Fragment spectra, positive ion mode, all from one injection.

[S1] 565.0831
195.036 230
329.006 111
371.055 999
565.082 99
Ranked ion formulas (unconfirmed): C16H27N2O16P2+ (94% of fragment height). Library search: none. Retention time: 8.4 min.

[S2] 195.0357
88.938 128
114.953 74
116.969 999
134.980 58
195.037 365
Likely inorganic or metal-containing ion. Retention time: 8.4 min.

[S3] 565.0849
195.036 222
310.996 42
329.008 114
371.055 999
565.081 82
Ranked ion formulas (unconfirmed): C27H22N2O8PS+ (100% of fragment height). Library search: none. Retention time: 8.7 min.

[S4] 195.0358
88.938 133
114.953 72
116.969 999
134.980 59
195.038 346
Likely inorganic or metal-containing ion. Retention time: 8.7 min.

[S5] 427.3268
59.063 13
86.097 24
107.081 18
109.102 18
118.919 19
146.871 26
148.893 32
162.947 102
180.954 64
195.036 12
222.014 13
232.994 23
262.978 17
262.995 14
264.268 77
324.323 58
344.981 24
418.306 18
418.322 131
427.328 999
Fragments with one fitting formula: 109.102 C8H13+, 107.081 C3H11N2O2+, 86.097 C5H12N+. Commonly read as 86.097 (leucine or isoleucine immonium), though other structures fit. No confident formula. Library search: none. Retention time: 8.7 min.

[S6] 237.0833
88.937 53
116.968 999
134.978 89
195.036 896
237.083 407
Probably not a sample metabolite as such: calcium adduct ion, CaC8H21O3S+. Retention time: 8.9 min.

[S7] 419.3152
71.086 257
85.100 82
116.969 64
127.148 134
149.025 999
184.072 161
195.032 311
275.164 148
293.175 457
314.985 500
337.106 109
[M+H]+ of C26H42O4; probably Diisononyl phthalate, CC(C)CCCCCCOC(=O)c1ccccc1C(=O)OCCCCCCC(C)C or a near isomer. Retention time: 9.0 min.
Peak formulas, by exact mass: m/z 71.086 C5H11+; m/z 127.148 C9H19+; m/z 149.025 C8H5O3+; m/z 275.164 C17H23O3+; m/z 293.175 C17H25O4+
Structure candidates for C26H42O4 [M+H]+, most likely first: Diisononyl phthalate, CC(C)CCCCCCOC(=O)c1ccccc1C(=O)OCCCCCCC(C)C: 0.26; Bis(3,5,5-trimethylhexyl) phthalate, CC(CCOC(=O)c1ccccc1C(=O)OCCC(C)CC(C)(C)C)CC(C)(C)C: 0.07; Dinonyl phthalate, CCCCCCCCCOC(=O)c1ccccc1C(=O)OCCCCCCCCC: 0.04; none of these: 0.63

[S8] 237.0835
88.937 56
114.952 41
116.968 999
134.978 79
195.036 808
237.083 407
Probably not a sample metabolite as such: calcium adduct ion, CaC8H21O3S+. Retention time: 9.3 min.

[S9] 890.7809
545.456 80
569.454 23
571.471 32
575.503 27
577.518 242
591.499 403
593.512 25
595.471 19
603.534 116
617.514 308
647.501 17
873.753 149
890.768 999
Tentative composition C55H104NO7+. Retention time: 9.6 min.
Peak formulas, by exact mass: m/z 545.456 C35H61O4+; m/z 575.503 C37H67O4+; m/z 577.518 C37H69O4+; m/z 591.499 C37H67O5+; m/z 593.512 C37H69O5+; m/z 603.534 C39H71O4+; m/z 617.514 C39H69O5+; m/z 873.753 C55H101O7+ (loss of NH3)

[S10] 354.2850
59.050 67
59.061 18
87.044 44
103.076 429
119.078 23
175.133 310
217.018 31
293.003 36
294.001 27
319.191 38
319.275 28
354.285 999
Likely formula C17H36O6 ([M+NH4]+, ion C17H40NO6+). Class: Organooxygen compounds. Retention time: 11.1 min.
Peak formulas, by exact mass: m/z 59.050 C3H7O+; m/z 87.044 C4H7O2+; m/z 103.076 C5H11O2+; m/z 175.133 C9H19O3+; m/z 354.285 precursor
Structure candidates for C17H36O6 [M+NH4]+, most likely first: CCCCOCCOCCOCOCCOCCOCCCC: 0.35; none of these: 0.65

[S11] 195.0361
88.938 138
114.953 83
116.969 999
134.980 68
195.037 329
Likely inorganic or metal-containing ion. Retention time: 11.3 min.

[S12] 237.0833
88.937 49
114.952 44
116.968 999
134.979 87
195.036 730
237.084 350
Probably not a sample metabolite as such: calcium adduct ion, CaC8H21O3S+. Retention time: 11.3 min.

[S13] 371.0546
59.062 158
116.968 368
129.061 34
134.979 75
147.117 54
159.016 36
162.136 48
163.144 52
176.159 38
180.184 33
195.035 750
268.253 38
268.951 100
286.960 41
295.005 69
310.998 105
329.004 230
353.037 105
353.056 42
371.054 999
Likely metal adduct ion. This scan alone may not settle the call. Retention time: 11.3 min.

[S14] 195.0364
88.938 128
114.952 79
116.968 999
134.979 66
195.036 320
Likely inorganic or metal-containing ion. Retention time: 11.6 min.

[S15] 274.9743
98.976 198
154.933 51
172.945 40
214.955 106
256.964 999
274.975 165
Likely inorganic or metal-containing ion. Retention time: 18.1 min.

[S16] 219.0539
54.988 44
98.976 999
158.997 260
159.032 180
Likely metal adduct ion. Retention time: 18.1 min.

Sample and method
Source: Homo sapiens
Clinical group: healthy control
Method: positive mode QTOF
Material: fasted plasma
Project: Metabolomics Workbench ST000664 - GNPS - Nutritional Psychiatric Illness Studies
